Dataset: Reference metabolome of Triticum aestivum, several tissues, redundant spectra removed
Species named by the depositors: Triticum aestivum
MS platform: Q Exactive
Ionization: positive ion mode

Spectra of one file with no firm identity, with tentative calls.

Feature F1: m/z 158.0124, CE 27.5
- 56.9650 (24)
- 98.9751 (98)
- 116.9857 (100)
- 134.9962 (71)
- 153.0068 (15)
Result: Likely calcium adduct ion: CaC4H8NO3+.

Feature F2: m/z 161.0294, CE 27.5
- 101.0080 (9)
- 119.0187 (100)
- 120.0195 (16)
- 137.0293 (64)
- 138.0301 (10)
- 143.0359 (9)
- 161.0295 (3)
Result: Likely magnesium adduct ion: MgC4H9O5+.

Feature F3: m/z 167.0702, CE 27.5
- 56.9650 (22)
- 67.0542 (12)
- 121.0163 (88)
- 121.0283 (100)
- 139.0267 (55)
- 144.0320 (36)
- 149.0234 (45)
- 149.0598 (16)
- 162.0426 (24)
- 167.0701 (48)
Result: Likely formula C9H10O3 ([M+H]+, ion C9H11O3+). Some main peaks are unassigned, so the spectrum may be mixed.

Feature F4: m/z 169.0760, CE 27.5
- 115.0540 (1) <C9H7+>
- 142.0653 (1) <C10H8N+>
- 169.0758 (100) <C11H9N2+ (precursor)>
Result: Tentatively Norharman, c1ccc2c(c1)[nH]c1cnccc12 (C11H8N2, [M+H]+). Likely class: Indoles and derivatives.
Candidates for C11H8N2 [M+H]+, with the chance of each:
- Norharman, c1ccc2c(c1)[nH]c1cnccc12 54%
- 5-Carboline, c1ccc2c(c1)[nH]c1ccncc12 4%
- something else 42%

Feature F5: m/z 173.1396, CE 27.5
- 72.0443 (24) <C3H6NO+>
- 72.0807 (31) <C4H10N+>
- 86.0962 (24) <C5H12N+>
- 113.1071 (30) <C6H13N2+>
- 114.0549 (4)
- 114.0912 (100) <C6H12NO+ (piece *CCCCNC(C)=O)>
- 115.0864 (7) <C5H11N2O+>
- 128.1068 (11)
- 156.1128 (22) <C7H14N3O+>
- 173.1393 (29) <C7H17N4O+ (precursor)>
Result: [M+H]+ of C7H16N4O, probably Acetylagmatine, CC(=O)NCCCCNC(=N)N. Likely class: Carboxylic acids and derivatives.
Candidates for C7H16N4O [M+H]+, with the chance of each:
- Acetylagmatine, CC(=O)NCCCCNC(=N)N 78%
- something else 22%

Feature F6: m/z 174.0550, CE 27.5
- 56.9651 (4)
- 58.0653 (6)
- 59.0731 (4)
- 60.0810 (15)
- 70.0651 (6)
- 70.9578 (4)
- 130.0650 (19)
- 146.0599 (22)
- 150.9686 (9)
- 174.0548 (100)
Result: Likely formula C10H7NO2 ([M+H]+, ion C10H8NO2+).

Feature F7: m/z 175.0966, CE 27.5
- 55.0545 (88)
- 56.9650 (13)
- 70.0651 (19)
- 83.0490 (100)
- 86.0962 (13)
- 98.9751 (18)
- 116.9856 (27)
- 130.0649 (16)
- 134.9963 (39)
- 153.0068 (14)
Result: Fragments with one fitting formula: 130.0649 C9H8N+, 83.0490 C5H7O+, 70.0651 C4H8N+, 55.0545 C4H7+. Possible markers: 130.0649 (indole methylene), 70.0651 (proline immonium).

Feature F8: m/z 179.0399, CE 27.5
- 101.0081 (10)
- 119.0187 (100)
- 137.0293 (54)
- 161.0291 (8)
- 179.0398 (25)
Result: Precursor loses C2H2O to 137.0293, C2H4O2 to 119.0187.

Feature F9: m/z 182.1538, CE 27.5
- 58.0289 (57) <C2H4NO+>
- 67.0543 (36) <C5H7+>
- 69.0698 (98) <C5H9+>
- 81.0698 (29) <C6H9+>
- 98.9752 (25)
- 109.1011 (60) <C8H13+>
- 133.1011 (31) <C10H13+>
- 135.1166 (30) <C10H15+>
- 138.1276 (35) <C9H16N+>
- 182.1537 (100) <C11H20NO+ (precursor)>
Result: Likely formula C11H19NO ([M+H]+, ion C11H20NO+).

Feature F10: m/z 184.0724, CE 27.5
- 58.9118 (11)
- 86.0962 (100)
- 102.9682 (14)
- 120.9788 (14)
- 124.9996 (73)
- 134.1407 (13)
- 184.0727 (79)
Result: Precursor loses C3H9N to 124.9996, H3PO4 to 86.0962. Fragments with one fitting formula: 86.0962 C5H12N+.

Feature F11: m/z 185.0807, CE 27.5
- 56.9650 (23)
- 102.9682 (19)
- 110.0361 (37) <C6H6O2+•>
- 120.9786 (30)
- 125.0595 (100) <C7H9O2+>
- 138.9892 (41)
- 139.0385 (20) <C7H7O3+>
- 153.0544 (76) <C8H9O3+>
- 154.0621 (31) <C8H10O3+•>
- 185.0804 (18) <C9H13O4+ (precursor)>
Result: Tentatively 3,4,5-Trimethoxyphenol, COc1cc(O)cc(OC)c1OC (C9H12O4, [M+H]+).
Candidates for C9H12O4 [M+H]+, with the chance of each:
- 3,4,5-Trimethoxyphenol, COc1cc(O)cc(OC)c1OC 56%
- 2,4,5-trimethoxyphenol, COc1cc(OC)c(OC)cc1O 5%
- 2,3,5-trimethoxyphenol, COc1cc(O)c(OC)c(OC)c1 4%
- something else 35%

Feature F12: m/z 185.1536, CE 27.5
- 56.9650 (41)
- 67.0543 (92) <C5H7+>
- 81.0698 (32) <C6H9+>
- 93.0698 (52) <C7H9+>
- 102.9680 (42)
- 107.0854 (36) <C8H11+>
- 109.1011 (44) <C8H13+>
- 120.9786 (69)
- 138.9892 (100)
- 149.1326 (36) <C11H17+>
Result: Likely formula C11H20O2 ([M+H]+, ion C11H21O2+).

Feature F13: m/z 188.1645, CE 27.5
- 56.9651 (7)
- 57.0701 (13) <C4H9+>
- 85.0647 (11) <C5H9O+>
- 87.0439 (4) <C4H7O2+>
- 129.0908 (100) <C7H13O2+>
- 188.1643 (10) <C10H22NO2+ (precursor)>
Result: Likely formula C10H22NO2 ([M]+, ion C10H22NO2+). Likely class: Organonitrogen compounds.
Candidates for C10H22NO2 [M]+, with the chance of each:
- trimethyl-[2-(3-methylbutanoyloxy)ethyl]azanium, CC(C)CC(=O)OCC[N+](C)(C)C 36%
- trimethyl(2-pentanoyloxyethyl)azanium, CCCCC(=O)OCC[N+](C)(C)C 5%
- something else 59%

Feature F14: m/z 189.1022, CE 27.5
- 144.0806 (100) <C10H10N+>
- 172.0754 (9) <C11H10NO+>
Result: Tentatively N-[2-(1H-indol-3-yl)ethyl]formamide, O=CNCCc1c[nH]c2ccccc12 (C11H12N2O, [M+H]+). Likely class: Indoles and derivatives.
Candidates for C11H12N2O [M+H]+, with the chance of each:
- N-[2-(1H-indol-3-yl)ethyl]formamide, O=CNCCc1c[nH]c2ccccc12 52%
- N-[1-(1H-indol-3-yl)ethyl]formamide, CC(NC=O)c1c[nH]c2ccccc12 6%
- something else 42%

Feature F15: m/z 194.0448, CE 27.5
- 95.0363 (28) <C5H5NO+•>
- 95.0489 (46) <C6H7O+>
- 110.0599 (100) <C6H8NO+>
- 117.0333 (56) <C8H5O+>
- 145.0282 (93)
- 149.0468 (51) <C8H7NO2+•>
- 149.0593 (29)
- 166.0494 (60) <C8H8NO3+>
- 177.0542 (97)
- 194.0443 (71) <C9H8NO4+ (precursor)>
Result: Ion formula probably C9H8NO4+.
Candidates, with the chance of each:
- DIMBOA, COc1ccc2c(c1)OC(O)C(=O)N2O as [M+H-H2O]+ 30%
- 6-methoxy-4H-1,4-benzoxazine-2,3-dione, COc1ccc2oc(=O)c(=O)[nH]c2c1 as [M+H]+ 5%
- 8-methoxy-4H-1,4-benzoxazine-2,3-dione, COc1cccc2[nH]c(=O)c(=O)oc12 as [M+H]+ 4%
- something else 61%

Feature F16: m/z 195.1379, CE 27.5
- 56.9650 (28)
- 81.0334 (33) <C5H5O+>
- 95.0853 (28) <C7H11+>
- 107.0854 (30) <C8H11+>
- 135.1166 (27) <C10H15+>
- 137.0959 (91) <C9H13O+>
- 145.0286 (32)
- 149.9718 (100)
- 172.9878 (26)
- 177.0542 (27)
Result: Composition C12H19O2+; not identified further.
Candidates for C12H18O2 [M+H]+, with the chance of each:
- C=C(C)C1CC=C(C)C(OC(C)=O)C1 34%
- (4-prop-1-en-2-ylcyclohexen-1-yl)methyl acetate, C=C(C)C1CC=C(COC(C)=O)CC1 9%
- something else 57%

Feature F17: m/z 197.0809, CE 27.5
- 73.0283 (13) <C3H5O2+>
- 91.0540 (4)
- 125.0594 (9) <C7H9O2+>
- 132.9580 (3)
- 141.0543 (7) <C7H9O3+>
- 150.9685 (10)
- 151.0388 (100) <C8H7O3+>
- 173.9846 (3)
- 179.0700 (12) <C10H11O3+>
- 197.0807 (4) <C10H13O4+ (precursor)>
Result: Tentatively beta-Hydroxypropiovanillone, COc1cc(C(=O)CCO)ccc1O (C10H12O4, [M+H]+). Likely class: Organooxygen compounds.
Candidates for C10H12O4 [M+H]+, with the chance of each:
- beta-Hydroxypropiovanillone, COc1cc(C(=O)CCO)ccc1O 62%
- something else 38%

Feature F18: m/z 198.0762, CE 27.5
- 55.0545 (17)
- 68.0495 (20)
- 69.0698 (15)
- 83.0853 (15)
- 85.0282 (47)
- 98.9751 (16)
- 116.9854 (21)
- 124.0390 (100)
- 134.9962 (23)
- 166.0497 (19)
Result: Precursor loses CH4O to 166.0497. Fragments with one fitting formula: 124.0390 C6H6NO2+, 85.0282 C4H5O2+, 83.0853 C6H11+, 69.0698 C5H9+, 68.0495 C4H6N+, 55.0545 C4H7+. Tentative formulas, best first: C9H12NO4+ 0.50.

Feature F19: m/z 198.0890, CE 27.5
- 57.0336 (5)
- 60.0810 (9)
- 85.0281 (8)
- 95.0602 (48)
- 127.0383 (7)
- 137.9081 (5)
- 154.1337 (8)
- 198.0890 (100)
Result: Fragments with one fitting formula: 95.0602 C5H7N2+, 85.0281 C4H5O2+, 60.0810 C3H10N+, 57.0336 C3H5O+. Possible markers: 85.0281 (the acylcarnitine marker).

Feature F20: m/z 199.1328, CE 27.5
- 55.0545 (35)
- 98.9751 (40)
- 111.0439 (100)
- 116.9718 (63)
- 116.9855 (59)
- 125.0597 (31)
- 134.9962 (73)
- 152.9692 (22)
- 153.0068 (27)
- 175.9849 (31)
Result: Likely formula C11H18O3 ([M+H]+, ion C11H19O3+).

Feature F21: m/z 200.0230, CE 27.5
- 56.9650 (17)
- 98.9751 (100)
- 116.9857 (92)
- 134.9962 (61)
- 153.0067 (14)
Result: Reads as inorganic or metal-containing ion.

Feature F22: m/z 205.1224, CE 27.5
- 78.9519 (25)
- 91.0541 (35) <C7H7+>
- 93.0697 (90) <C7H9+>
- 97.0282 (45) <C5H5O2+>
- 109.0283 (32) <C6H5O2+>
- 118.0648 (34)
- 121.0646 (100) <C8H9O+>
- 146.0599 (69)
- 181.9784 (25)
- 188.0705 (36)
Result: Ion formula probably C13H17O2+.

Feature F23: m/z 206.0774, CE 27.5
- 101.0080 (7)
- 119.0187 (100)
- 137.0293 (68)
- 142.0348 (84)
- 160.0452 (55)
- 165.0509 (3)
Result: Likely magnesium adduct ion: MgC8H12N3O2+.

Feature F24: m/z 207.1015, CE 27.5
- 91.0540 (11) <C7H7+>
- 105.0697 (14) <C8H9+>
- 133.1008 (9) <C10H13+>
- 151.0753 (11) <C9H11O2+>
- 161.0960 (46) <C11H13O+>
- 171.0799 (9) <C12H11O+>
- 174.0675 (12) <C11H10O2+•>
- 189.0908 (100) <C12H13O2+>
- 192.0776 (9)
- 207.1015 (74) <C12H15O3+ (precursor)>
Result: Ion formula probably C12H15O3+. The call may need more than this one scan.
Candidates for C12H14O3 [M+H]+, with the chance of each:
- 7,8-dihydroxy-4,5-dimethyl-3,4-dihydro-2H-naphthalen-1-one, Cc1cc(O)c(O)c2c1C(C)CCC2=O 17%
- something else 83%

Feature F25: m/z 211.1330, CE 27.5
- 56.9650 (22)
- 71.0491 (30) <C4H7O+>
- 91.0541 (100) <C7H7+>
- 95.0489 (23) <C6H7O+>
- 99.0439 (61) <C5H7O2+>
- 107.0853 (11) <C8H11+>
- 109.0645 (15) <C7H9O+>
- 133.1011 (11) <C10H13+>
- 135.0804 (18) <C9H11O+>
- 149.0229 (17)
Result: Likely formula C12H18O3 ([M+H]+, ion C12H19O3+).
Candidates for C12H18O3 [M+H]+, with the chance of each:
- Jasmonic acid, CCC=CCC1C(=O)CCC1CC(=O)O 47%
- something else 53%

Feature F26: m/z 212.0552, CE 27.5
- 56.9651 (36)
- 85.0282 (20) <C4H5O2+>
- 95.0363 (18) <C5H5NO+•>
- 95.0489 (66) <C6H7O+>
- 99.0437 (19) <C5H7O2+>
- 110.0599 (100) <C6H8NO+>
- 122.0596 (28) <C7H8NO+>
- 149.0470 (27) <C8H7NO2+•>
- 166.0495 (84) <C8H8NO3+>
- 194.0445 (52) <C9H8NO4+>
Result: Tentatively DIMBOA, COc1ccc2c(c1)OC(O)C(=O)N2O (C9H9NO5, [M+H]+).
Candidates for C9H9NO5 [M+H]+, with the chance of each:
- DIMBOA, COc1ccc2c(c1)OC(O)C(=O)N2O 69%
- N-hydroxy-N-(2-hydroxy-4-methoxyphenyl)-2-oxoacetamide, COc1ccc(N(O)C(=O)C=O)c(O)c1 5%
- 2,4-dihydroxy-7-methoxy-4H-1,2-benzoxazin-3-one, COc1ccc2c(c1)ON(O)C(=O)C2O 4%
- something else 22%

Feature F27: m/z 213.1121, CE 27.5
- 79.0540 (23) <C6H7+>
- 93.0698 (29) <C7H9+>
- 105.0698 (37) <C8H9+>
- 107.0854 (100) <C8H11+>
- 119.0854 (38) <C9H11+>
- 121.1010 (60) <C9H13+>
- 131.0852 (25) <C10H11+>
- 149.0960 (51) <C10H13O+>
- 177.0905 (36) <C11H13O2+>
- 213.1119 (83) <C11H17O4+ (precursor)>
Result: Likely formula C11H16O4 ([M+H]+, ion C11H17O4+).

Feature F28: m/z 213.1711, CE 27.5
- 55.0546 (13) <C4H7+>
- 72.0807 (17) <C4H10N+>
- 83.0490 (100) <C5H7O+>
- 114.1025 (47) <C5H12N3+>
- 130.9627 (10)
- 148.9733 (36)
- 153.1383 (7) <C9H17N2+>
- 154.1224 (20) <C9H16NO+>
- 196.1440 (9) <C10H18N3O+>
- 213.1711 (26) <C10H21N4O+ (precursor)>
Result: Ion formula probably C10H21N4O+.
Candidates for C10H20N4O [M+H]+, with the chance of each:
- CCC=CC(=O)NCCCCNC(=N)N (in silico) 11%
- something else 89%

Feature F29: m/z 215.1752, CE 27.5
- 71.0854 (38) <C5H11+>
- 88.1118 (16) <C5H14N+>
- 90.9474 (15)
- 100.0755 (21) <C5H10NO+>
- 132.9579 (21)
- 139.0179 (29)
- 150.9686 (90)
- 170.1535 (100) <C10H20NO+>
- 191.9714 (12)
- 198.1485 (55) <C11H20NO2+>
Result: Ion formula probably C11H23N2O2+. The call may need more than this one scan.
Candidates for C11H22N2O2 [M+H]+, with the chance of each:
- N'-pentylhexanediamide, CCCCCNC(=O)CCCCC(N)=O 28%
- CCC(C)CNC(=O)CCCCC(N)=O (in silico) 5%
- N'-(3-methylbutyl)hexanediamide, CC(C)CCNC(=O)CCCCC(N)=O 3%
- something else 64%

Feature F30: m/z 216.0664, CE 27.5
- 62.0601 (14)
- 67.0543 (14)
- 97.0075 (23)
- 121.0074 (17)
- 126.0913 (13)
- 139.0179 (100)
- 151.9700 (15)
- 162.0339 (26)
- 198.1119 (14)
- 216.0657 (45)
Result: Precursor loses 3 H2O to 162.0339. Fragments with one fitting formula: 67.0543 C5H7+, 62.0601 C2H8NO+.

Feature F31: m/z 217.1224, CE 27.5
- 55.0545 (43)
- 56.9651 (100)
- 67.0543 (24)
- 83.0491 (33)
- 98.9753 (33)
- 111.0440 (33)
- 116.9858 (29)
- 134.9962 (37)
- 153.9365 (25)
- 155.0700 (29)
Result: Ion formula probably C14H17O2+. The call may need more than this one scan. Some main peaks are unassigned, so the spectrum may be mixed.

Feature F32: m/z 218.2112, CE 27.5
- 57.0701 (13) <C4H9+>
- 70.0650 (26) <C4H8N+>
- 71.0854 (10) <C5H11+>
- 88.0755 (36) <C4H10NO+>
- 92.1021 (1)
- 102.0911 (9) <C5H12NO+>
- 106.0860 (14) <C4H12NO2+>
- 200.2009 (10) <C12H26NO+>
- 218.2110 (100) <C12H28NO2+ (precursor)>
Result: Tentatively 2-[2-hydroxyethyl(octyl)amino]ethanol, CCCCCCCCN(CCO)CCO (C12H27NO2, [M+H]+). Likely class: Organonitrogen compounds.
Candidates, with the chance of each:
- 2-[2-hydroxyethyl(octyl)amino]ethanol, CCCCCCCCN(CCO)CCO as [M+H]+ 60%
- Dodecanoic acid, CCCCCCCCCCCC(=O)O as [M+NH4]+ 7%
- something else 33%

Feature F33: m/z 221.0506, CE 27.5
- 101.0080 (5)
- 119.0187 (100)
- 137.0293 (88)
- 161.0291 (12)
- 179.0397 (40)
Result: Precursor loses C2H2O to 179.0397, C2H4O2 to 161.0291.

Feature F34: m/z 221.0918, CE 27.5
- 82.0285 (4)
- 94.0649 (5) <C6H8N+>
- 130.0649 (70) <C9H8N+>
- 132.0441 (56) <C8H6NO+>
- 157.0759 (36) <C10H9N2+>
- 158.0598 (100) <C10H8NO+>
- 175.0863 (71) <C10H11N2O+>
- 221.0921 (16) <C11H13N2O3+ (precursor)>
Result: Tentatively Oxindolylalanine, NC(CC1C(=O)Nc2ccccc21)C(=O)O (C11H12N2O3, [M+H]+). Likely class: Indoles and derivatives.
Candidates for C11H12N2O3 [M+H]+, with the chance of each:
- Oxindolylalanine, NC(CC1C(=O)Nc2ccccc21)C(=O)O 63%
- O=C(O)C1CC2c3ccccc3NOC2N1 4%
- 2-(3-amino-2-oxo-3,4-dihydro-1H-quinolin-4-yl)acetic acid, NC1C(=O)Nc2ccccc2C1CC(=O)O 4%
- O=C(O)C1CC2(O)c3ccccc3NC2N1 3%
- something else 26%
